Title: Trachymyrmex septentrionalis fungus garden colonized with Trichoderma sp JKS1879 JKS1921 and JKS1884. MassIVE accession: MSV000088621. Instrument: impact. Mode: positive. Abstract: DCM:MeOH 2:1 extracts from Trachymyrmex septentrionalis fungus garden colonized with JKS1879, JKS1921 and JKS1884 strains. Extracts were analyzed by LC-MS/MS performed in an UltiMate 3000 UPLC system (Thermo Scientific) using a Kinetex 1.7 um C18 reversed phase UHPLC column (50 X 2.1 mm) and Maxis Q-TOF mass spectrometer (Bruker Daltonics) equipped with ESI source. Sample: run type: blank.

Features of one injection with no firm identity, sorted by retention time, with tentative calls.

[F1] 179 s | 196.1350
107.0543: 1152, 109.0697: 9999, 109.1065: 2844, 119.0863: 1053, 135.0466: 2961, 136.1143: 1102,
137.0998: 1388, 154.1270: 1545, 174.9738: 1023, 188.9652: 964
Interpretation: Losses from the precursor: C2H4O2 to 136.1143. Fragments with one fitting formula: 119.0863 C9H11+. Formula: undetermined. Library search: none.

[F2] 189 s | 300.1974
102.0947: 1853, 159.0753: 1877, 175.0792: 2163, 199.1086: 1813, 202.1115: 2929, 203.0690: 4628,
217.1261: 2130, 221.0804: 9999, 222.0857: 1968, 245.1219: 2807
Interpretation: Formula: undetermined. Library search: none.

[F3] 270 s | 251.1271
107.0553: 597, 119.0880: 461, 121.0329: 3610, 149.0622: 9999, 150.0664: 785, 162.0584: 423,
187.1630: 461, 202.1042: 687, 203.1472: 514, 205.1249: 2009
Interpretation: Best ion formula, uncertain: C14H19O4+. This spectrum alone may not be enough to confirm it. Some main peaks are unassigned, so the spectrum may be mixed.

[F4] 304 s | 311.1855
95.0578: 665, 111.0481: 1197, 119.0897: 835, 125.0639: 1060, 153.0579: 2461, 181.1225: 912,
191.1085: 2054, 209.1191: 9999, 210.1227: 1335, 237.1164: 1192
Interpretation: C17H27O5+; most likely C17H26O5 as [M+H]+. No structure assigned. This scan alone may not settle the call.
Peak formulas, by exact mass: m/z 209.1191 C12H17O3+ | m/z 191.1085 C12H15O2+ | m/z 181.1225 C11H17O2+

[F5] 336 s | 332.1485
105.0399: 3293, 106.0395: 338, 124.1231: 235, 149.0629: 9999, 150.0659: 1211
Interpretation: Best ion formula, uncertain: C18H22NO5+. This ion alone may not settle the call. Some main peaks are unassigned, so the spectrum may be mixed.

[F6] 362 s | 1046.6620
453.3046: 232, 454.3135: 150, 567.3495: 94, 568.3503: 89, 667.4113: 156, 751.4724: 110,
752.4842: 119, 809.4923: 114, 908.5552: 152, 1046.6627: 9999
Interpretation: [M+Na]+ of C49H89N11O12; a weak lead is Hypocrin NPDG D, CCCCCCCC(=O)NC(C)(C)C(=O)NCC(=O)NC(C(=O)NC(C)(C)C(=O)NCC(=O)NCC(=O)NC(C(=O)NC(C)(C)C(=O)NCC(=O)NC(C(=O)NC(CO)CC(C)C)C(C)C)C(C)C)C(C)C or something close to it. This ion alone may not settle the call.

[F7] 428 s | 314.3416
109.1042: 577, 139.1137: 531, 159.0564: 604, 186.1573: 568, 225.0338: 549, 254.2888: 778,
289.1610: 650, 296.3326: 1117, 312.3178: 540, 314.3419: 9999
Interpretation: Best ion formula, uncertain: C20H44NO+.

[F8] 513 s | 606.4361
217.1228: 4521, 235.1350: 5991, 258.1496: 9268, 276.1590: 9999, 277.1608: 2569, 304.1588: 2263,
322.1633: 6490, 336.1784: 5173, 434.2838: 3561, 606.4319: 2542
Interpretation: Formula: undetermined. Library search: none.
